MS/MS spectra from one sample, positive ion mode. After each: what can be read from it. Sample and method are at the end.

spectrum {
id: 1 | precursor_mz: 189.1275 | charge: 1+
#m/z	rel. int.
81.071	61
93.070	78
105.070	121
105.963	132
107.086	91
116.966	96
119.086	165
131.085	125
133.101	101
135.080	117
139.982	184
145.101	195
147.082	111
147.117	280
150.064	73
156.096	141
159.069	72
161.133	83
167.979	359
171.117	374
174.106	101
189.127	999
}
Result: Composition C13H17O+; not identified further. Eluted at 119 s.

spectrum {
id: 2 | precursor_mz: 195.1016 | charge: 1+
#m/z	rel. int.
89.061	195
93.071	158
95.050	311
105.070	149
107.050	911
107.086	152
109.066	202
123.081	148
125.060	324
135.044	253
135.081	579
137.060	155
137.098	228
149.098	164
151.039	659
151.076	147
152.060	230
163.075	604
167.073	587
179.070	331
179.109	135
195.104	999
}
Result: Losses from the precursor: CH4O to 163.075, C2H4O2 to 135.081. Ranked ion formulas (unconfirmed): C11H15O3+ (score 0.89, explains 69%). Assuming C11H15O3+: fragments: 179.070 C10H11O3+, 163.075 C10H11O2+, 151.076 C9H11O2+, 151.039 C8H7O3+, 137.060 C8H9O2+, 135.081 C9H11O+, 135.044 C8H7O2+, 125.060 C7H9O2+, 107.086 C8H11+, 107.050 C7H7O+, 105.070 C8H9+, 95.050 C6H7O+. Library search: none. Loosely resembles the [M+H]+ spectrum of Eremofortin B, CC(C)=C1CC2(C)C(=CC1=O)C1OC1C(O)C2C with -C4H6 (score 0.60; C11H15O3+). Eluted at 116 s.

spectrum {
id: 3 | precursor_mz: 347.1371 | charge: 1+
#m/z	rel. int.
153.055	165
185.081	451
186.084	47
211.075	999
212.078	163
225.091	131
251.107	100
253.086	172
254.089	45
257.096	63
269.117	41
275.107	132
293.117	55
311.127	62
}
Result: Ranked ion formulas (unconfirmed): C14H24N2O6P+ (score 0.10, explains 76%). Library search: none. Eluted at 115 s.

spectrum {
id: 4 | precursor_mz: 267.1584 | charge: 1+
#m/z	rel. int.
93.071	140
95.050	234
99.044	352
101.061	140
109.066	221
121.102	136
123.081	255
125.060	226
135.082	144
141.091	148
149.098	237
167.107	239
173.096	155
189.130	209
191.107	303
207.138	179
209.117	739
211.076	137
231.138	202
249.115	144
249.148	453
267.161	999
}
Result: Ion C15H23O4+, likely [M+H]+ of C15H22O4; structure open. Eluted at 119 s.
Peaks: 267.161 precursor | 249.148 C15H21O3+ loss of H2O | 231.138 C15H19O2+ loss of 2 H2O | 209.117 C12H17O3+ loss of C3H6O | 207.138 C13H19O2+ loss of C2H4O2 | 191.107 C12H15O2+ loss of C3H8O2 | 173.096 C12H13O+ loss of C3H10O3 | 167.107 C10H15O2+ loss of C5H8O2 | 141.091 C8H13O2+ loss of C7H10O2 | 125.060 C7H9O2+ loss of C8H14O2 | 99.044 C5H7O2+ loss of C10H16O2 | 95.050 C6H7O+ loss of C9H16O3

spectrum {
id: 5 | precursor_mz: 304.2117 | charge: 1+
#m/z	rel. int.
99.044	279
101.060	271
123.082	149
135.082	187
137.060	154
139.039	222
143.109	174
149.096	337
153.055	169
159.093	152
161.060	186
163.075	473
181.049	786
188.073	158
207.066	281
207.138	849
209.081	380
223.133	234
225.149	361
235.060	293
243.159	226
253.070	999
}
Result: Best ion formula, uncertain: C15H30NO5+. This scan alone may not settle the call. Some main peaks are unassigned, so the spectrum may be mixed. Eluted at 119 s.

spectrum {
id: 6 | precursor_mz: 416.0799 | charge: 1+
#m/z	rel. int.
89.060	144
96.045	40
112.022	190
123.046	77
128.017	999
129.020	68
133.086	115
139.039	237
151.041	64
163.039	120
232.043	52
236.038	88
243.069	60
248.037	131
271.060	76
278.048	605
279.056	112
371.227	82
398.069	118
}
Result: Losses from the precursor: H2O to 398.069. By mass alone: 133.086 C6H13O3+, 89.060 C4H9O2+. No formula scored well. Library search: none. Eluted at 117 s.

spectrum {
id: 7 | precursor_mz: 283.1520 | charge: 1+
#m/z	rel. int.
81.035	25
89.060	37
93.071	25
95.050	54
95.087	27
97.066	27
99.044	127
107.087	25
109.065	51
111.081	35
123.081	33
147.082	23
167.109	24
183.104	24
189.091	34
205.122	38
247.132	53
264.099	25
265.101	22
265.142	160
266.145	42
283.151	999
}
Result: Best ion formula, uncertain: C13H24NaO5+. This scan alone may not settle the call. Eluted at 113 s.

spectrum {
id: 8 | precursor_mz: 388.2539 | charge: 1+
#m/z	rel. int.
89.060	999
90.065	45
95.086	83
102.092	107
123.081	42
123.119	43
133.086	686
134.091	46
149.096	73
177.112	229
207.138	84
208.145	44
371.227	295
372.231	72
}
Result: [M+NH4]+ of C16H34O9, probably Octaethylene glycol, OCCOCCOCCOCCOCCOCCOCCOCCO. Class: Organooxygen compounds. Eluted at 118 s.
Structure candidates for C16H34O9 [M+NH4]+, most likely first: Octaethylene glycol, OCCOCCOCCOCCOCCOCCOCCOCCO: 87% | something else: 13%
Peaks: 371.227 C16H35O9+ loss of NH3 | 207.138 C13H19O2+ loss of C3H19NO7 | 177.112 C8H17O4+ (*CCOCCOCCOCCO) | 149.096 C10H13O+ | 133.086 C6H13O3+ (*CCOCCOCCO) | 95.086 C7H11+ | 89.060 C4H9O2+ (*CCOCCO)

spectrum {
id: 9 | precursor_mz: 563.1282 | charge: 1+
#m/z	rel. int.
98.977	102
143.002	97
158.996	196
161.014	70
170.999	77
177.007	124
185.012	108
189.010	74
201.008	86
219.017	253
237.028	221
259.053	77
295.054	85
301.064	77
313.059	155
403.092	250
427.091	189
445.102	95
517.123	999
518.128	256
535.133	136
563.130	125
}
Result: Losses from the precursor: CO to 535.133, CH2O2 to 517.123. No formula scored well. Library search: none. Eluted at 113 s.

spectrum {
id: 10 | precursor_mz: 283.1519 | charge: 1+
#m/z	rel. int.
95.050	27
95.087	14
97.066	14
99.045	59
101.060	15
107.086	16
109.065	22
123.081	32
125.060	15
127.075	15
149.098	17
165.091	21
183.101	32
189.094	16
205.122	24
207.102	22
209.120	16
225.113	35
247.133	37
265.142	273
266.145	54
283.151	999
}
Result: Ion C13H24NaO5+, likely [M+Na]+ of C13H24O5; structure open. This scan alone may not settle the call. Eluted at 119 s.
Peaks: 283.151 precursor | 265.142 C13H22NaO4+ loss of H2O | 205.122 C13H17O2+ loss of H7NaO3 | 183.101 C10H15O3+ loss of C3H9NaO2 | 165.091 C10H13O2+ loss of C3H11NaO3 | 127.075 C7H11O2+ loss of C6H13NaO3 | 125.060 C7H9O2+ loss of C6H15NaO3 | 109.065 C7H9O+ loss of C6H15NaO4 | 107.086 C8H11+ loss of C5H13NaO5 | 101.060 C5H9O2+ loss of C8H15NaO3 | 99.045 C5H7O2+ loss of C8H17NaO3 | 95.050 C6H7O+ loss of C7H17NaO4

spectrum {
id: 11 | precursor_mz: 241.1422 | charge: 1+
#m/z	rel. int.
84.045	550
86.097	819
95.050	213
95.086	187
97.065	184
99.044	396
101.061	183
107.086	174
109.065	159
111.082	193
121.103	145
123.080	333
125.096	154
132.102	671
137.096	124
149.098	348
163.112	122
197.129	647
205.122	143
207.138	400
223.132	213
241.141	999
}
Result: Losses from the precursor: H2O to 223.132, 2 H2O to 205.122. By mass alone: 137.096 C9H13O+, 109.065 C7H9O+, 107.086 C8H11+, 99.044 C5H7O2+, 97.065 C6H9O+, 95.086 C7H11+, 95.050 C6H7O+, 86.097 C5H12N+. Commonly read as 86.097 (leucine or isoleucine immonium), though other structures fit. No formula scored well. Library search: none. Eluted at 120 s.

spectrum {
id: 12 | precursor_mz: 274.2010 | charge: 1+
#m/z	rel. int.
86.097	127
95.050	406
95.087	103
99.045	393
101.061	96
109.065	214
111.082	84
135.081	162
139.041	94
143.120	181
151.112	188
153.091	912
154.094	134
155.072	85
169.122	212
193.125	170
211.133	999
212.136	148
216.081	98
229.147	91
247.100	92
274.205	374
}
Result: Best ion formula, uncertain: C14H28NO4+. Eluted at 112 s.
Peaks: 211.133 C12H19O3+ loss of C2H9NO | 169.122 C10H17O2+ loss of C4H11NO2 | 135.081 C9H11O+ loss of C5H17NO3 | 109.065 C7H9O+ loss of C7H19NO3 | 99.045 C5H7O2+ loss of C9H21NO2 | 95.050 C6H7O+ loss of C8H21NO3

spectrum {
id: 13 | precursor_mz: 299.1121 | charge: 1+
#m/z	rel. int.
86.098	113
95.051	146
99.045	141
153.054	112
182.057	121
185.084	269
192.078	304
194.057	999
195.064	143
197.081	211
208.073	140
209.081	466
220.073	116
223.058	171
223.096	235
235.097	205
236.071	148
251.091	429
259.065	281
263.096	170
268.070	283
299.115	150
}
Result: Losses from the precursor: CH5N to 268.070, CH2O2 + H2O to 235.097, C6H10O4 to 153.054. By mass alone: 99.045 C5H7O2+. No formula scored well. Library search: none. Eluted at 114 s.

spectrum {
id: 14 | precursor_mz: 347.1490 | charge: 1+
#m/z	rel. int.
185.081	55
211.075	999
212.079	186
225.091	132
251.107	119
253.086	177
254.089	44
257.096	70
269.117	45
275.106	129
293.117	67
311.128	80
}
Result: Tentatively Oc1ccc2cc1-c1cc(ccc1O)CC(O)C(O)CC(O)C(O)C2 or a related isomer (C19H22O6, [M+H]+). Eluted at 117 s.
Structure candidates for C19H22O6 [M+H]+, most likely first: Oc1ccc2cc1-c1cc(ccc1O)CC(O)C(O)CC(O)C(O)C2: 35% | Oc1ccc2cc1-c1cc(ccc1O)CC(O)C(O)C(O)CC(O)C2: 11% | something else: 54%
Peaks: 311.128 C19H19O4+ loss of 2 H2O | 293.117 C19H17O3+ loss of 3 H2O | 275.106 C19H15O2+ loss of H8O4 | 269.117 C17H17O3+ loss of C2H6O3 | 257.096 C19H13O+ loss of H10O5 | 253.086 C16H13O3+ loss of C3H10O3 | 251.107 C17H15O2+ loss of C2H8O4 | 225.091 C15H13O2+ loss of C4H10O4 | 211.075 C14H11O2+ loss of C5H12O4 | 185.081 C9H13O4+ loss of C10H10O2

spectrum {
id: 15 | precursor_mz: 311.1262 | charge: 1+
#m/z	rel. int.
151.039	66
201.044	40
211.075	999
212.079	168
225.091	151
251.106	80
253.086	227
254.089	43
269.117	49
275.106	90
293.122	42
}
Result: Ranked ion formulas (unconfirmed): C11H23N2O6S+ (score 0.57, explains 89%); C19H19O4+ (score 0.27, explains 76%). The first would be C11H22N2O6S as [M+H]+. Assuming C11H23N2O6S+: peaks explained: 275.106 C11H19N2O4S+, 269.117 C9H21N2O5S+, 253.086 C8H17N2O5S+, 251.106 C9H19N2O4S+, 225.091 C7H17N2O4S+, 211.075 C6H15N2O4S+, 201.044 C5H13O6S+, 151.039 C8H7O3+. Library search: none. Eluted at 117 s.

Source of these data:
Listed for the study as a whole: Homo sapiens, environmental samples
Instrument: Orbitrap (Q-Exactive)
Study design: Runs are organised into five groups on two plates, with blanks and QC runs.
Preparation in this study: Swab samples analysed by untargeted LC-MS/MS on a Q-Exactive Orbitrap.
Sample: material: swab
